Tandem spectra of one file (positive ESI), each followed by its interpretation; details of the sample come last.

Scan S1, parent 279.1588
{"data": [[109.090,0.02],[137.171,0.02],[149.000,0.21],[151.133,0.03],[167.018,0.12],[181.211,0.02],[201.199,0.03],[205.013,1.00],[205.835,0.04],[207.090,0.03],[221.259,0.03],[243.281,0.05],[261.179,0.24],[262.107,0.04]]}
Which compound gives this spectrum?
Composition C16H23O4+; not identified further. This scan alone may not settle the call. Much of the strong signal is not assigned to this ion. Retention 31.1 min.

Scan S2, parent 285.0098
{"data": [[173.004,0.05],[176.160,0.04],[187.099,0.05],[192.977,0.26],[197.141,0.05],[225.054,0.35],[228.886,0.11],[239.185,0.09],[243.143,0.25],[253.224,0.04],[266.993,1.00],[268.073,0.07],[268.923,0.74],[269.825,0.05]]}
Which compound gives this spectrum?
Likely inorganic or metal-containing ion. This scan alone may not settle the call. (p = 0.78). Retention 28.9 min.

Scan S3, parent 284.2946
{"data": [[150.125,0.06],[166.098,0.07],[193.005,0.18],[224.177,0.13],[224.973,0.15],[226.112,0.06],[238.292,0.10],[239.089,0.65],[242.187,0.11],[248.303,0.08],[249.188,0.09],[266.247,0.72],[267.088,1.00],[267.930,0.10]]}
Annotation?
Tentative composition C18H38NO+. Much of the strong signal is not assigned to this ion. Retention 27.8 min.

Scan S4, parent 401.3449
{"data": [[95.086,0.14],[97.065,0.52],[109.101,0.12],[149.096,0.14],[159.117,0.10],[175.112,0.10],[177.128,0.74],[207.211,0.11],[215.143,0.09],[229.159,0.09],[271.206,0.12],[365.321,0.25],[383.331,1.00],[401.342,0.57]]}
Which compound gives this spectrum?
By mass alone: 159.117 C12H15+, 149.096 C10H13O+, 109.101 C8H13+, 97.065 C6H9O+, 95.086 C7H11+. No formula scored well. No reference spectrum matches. Retention 29.1 min.

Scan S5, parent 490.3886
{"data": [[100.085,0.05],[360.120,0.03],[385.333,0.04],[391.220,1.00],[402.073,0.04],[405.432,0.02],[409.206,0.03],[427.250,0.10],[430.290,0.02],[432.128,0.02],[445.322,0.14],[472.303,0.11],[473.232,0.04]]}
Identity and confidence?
Tentative composition C30H52NO4+. This scan alone may not settle the call. Much of the strong signal is not assigned to this ion. Retention 30.1 min.

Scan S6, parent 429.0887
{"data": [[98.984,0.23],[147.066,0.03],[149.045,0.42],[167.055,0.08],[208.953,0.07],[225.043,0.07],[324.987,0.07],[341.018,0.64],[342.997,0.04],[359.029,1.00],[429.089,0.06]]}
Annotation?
Likely siloxane background ion. (p = 0.95). Retention 28.9 min.

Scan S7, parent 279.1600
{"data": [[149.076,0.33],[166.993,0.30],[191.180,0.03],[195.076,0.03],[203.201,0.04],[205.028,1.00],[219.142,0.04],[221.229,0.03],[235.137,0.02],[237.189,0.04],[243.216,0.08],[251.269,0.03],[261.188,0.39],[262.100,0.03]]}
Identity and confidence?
Tentative composition C16H23O4+. This scan alone may not settle the call. Much of the strong signal is not assigned to this ion. Retention 29.9 min.

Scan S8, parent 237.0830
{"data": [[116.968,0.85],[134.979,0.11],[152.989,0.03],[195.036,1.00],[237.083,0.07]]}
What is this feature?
Likely calcium adduct ion: CaC8H21O3S+. (p = 0.93). Retention 29.5 min.

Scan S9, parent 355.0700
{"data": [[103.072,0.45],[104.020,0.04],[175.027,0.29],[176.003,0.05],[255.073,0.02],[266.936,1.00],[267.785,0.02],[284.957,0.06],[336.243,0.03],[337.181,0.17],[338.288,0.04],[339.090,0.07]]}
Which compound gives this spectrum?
Likely siloxane background ion. This scan alone may not settle the call. (p = 0.93). Retention 28.9 min.

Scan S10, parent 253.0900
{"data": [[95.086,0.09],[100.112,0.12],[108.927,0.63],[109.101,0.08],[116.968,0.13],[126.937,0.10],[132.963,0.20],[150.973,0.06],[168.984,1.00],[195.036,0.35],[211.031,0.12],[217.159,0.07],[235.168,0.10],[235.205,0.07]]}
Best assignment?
By mass alone: 109.101 C8H13+, 95.086 C7H11+. No formula scored well. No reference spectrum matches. Retention 29.6 min.

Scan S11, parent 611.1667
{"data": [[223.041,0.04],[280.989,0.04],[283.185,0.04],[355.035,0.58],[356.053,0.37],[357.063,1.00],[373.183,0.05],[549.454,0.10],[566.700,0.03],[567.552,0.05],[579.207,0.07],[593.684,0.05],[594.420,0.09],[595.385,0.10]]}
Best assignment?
Likely siloxane background ion. This scan alone may not settle the call. (p = 0.93). Retention 28.9 min.

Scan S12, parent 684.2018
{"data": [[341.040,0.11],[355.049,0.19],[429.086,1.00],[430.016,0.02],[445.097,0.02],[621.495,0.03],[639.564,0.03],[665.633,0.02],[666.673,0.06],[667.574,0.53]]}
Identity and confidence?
Likely siloxane background ion. This scan alone may not settle the call. (p = 0.93). Retention 31.3 min.

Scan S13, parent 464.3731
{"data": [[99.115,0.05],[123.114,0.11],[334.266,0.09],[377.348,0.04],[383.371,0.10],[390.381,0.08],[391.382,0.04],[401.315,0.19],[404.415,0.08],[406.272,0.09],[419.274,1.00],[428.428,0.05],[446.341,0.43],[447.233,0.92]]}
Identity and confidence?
Tentative composition C28H50NO4+. Much of the strong signal is not assigned to this ion. Retention 30.1 min.

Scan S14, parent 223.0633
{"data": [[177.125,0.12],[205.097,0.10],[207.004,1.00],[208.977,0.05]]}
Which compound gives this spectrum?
Likely siloxane background ion. This scan alone may not settle the call. (p = 0.93). Retention 28.7 min.

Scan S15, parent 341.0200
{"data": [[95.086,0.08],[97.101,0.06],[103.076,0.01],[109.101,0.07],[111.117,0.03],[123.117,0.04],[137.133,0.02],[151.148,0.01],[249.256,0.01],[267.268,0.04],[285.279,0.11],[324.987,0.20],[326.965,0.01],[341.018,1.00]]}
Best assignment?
By mass alone: 137.133 C10H17+, 123.117 C9H15+, 111.117 C8H15+, 109.101 C8H13+, 103.076 C5H11O2+, 97.101 C7H13+, 95.086 C7H11+. No formula scored well. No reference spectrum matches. Retention 28.6 min.

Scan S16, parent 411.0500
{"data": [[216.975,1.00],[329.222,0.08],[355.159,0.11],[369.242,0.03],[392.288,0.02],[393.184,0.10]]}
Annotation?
Formula candidates: C19H16NaO7S+ 0.10. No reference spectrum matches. Retention 30.7 min.

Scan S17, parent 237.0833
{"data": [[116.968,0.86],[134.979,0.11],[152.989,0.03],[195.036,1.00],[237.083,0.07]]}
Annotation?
Likely calcium adduct ion: CaC8H21O3S+. (p = 0.93). Retention 28.5 min.

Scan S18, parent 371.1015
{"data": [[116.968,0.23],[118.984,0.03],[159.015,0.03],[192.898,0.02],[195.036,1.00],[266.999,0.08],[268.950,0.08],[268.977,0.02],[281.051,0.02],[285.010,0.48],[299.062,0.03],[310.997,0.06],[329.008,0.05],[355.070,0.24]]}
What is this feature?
Likely siloxane background ion. (p = 0.95). Retention 28.6 min.

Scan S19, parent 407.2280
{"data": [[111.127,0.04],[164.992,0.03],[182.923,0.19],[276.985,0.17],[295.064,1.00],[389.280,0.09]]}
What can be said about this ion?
Composition C20H39O4S2+; not identified further. This scan alone may not settle the call. Much of the strong signal is not assigned to this ion. Retention 28.1 min.

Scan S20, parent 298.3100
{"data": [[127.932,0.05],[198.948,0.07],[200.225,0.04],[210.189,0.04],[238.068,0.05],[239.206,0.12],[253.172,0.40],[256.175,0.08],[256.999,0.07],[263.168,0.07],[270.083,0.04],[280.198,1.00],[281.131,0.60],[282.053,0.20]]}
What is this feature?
Tentative composition C19H40NO+. Much of the strong signal is not assigned to this ion. Retention 28.9 min.

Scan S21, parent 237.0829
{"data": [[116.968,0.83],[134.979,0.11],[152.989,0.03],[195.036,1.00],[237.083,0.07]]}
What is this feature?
Likely calcium adduct ion: CaC8H21O3S+. (p = 0.93). Retention 30.5 min.

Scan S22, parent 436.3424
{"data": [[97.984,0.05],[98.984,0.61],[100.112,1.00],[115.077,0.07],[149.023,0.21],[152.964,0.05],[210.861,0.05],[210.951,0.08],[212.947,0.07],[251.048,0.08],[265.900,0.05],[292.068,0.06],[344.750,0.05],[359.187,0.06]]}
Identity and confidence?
Tentative composition C26H46NO4+. This scan alone may not settle the call. (p = 0.85). Retention 28.4 min.
Annotated peaks: 149.023 C8H5O3+

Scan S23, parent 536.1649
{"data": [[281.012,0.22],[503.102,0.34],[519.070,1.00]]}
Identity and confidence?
Likely siloxane background ion. This scan alone may not settle the call. (p = 0.93). Retention 29.2 min.

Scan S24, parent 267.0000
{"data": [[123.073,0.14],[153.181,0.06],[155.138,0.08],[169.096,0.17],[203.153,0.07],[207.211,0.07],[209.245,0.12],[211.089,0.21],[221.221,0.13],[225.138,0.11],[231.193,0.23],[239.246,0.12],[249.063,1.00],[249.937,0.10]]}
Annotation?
Likely inorganic or metal-containing ion. This scan alone may not settle the call. (p = 0.78). Retention 28.7 min.

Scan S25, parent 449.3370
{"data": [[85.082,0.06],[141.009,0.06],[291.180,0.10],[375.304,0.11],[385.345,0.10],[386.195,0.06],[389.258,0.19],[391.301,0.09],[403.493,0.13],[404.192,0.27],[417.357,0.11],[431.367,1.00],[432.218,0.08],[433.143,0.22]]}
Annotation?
Tentative composition C26H45N2O4+. This scan alone may not settle the call. Much of the strong signal is not assigned to this ion. Retention 30.0 min.

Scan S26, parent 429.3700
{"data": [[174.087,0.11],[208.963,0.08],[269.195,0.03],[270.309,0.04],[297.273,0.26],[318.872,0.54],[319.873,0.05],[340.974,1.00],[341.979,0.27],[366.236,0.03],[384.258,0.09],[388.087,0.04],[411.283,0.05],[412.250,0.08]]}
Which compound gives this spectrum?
Likely siloxane background ion. This scan alone may not settle the call. (p = 0.93). Retention 31.1 min.

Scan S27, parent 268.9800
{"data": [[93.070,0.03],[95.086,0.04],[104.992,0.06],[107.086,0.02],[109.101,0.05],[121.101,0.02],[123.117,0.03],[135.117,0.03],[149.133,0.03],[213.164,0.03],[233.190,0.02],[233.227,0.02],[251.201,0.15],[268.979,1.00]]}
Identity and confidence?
No formula scored well. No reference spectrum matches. Retention 28.5 min.

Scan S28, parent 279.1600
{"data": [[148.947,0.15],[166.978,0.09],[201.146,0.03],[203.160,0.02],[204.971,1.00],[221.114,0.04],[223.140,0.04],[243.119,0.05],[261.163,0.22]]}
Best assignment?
Tentative composition C16H23O4+. This scan alone may not settle the call. Much of the strong signal is not assigned to this ion. Retention 28.2 min.

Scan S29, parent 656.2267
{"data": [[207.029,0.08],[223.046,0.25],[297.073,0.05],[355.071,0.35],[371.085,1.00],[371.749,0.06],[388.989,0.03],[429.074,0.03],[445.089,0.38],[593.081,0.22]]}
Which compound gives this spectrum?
Likely siloxane background ion. This scan alone may not settle the call. (p = 0.93). Retention 28.4 min.

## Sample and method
Organism or sample type: Mus musculus
Mass spectrometer: LTQ Orbitrap Velos
Sample metadata: method: lipidomics LC-MS/MS positive mode, LTQ Orbitrap Velos; time: 2 days; material: lung
Title: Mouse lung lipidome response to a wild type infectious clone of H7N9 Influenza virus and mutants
Tags: omics, lipidomics, H7N9
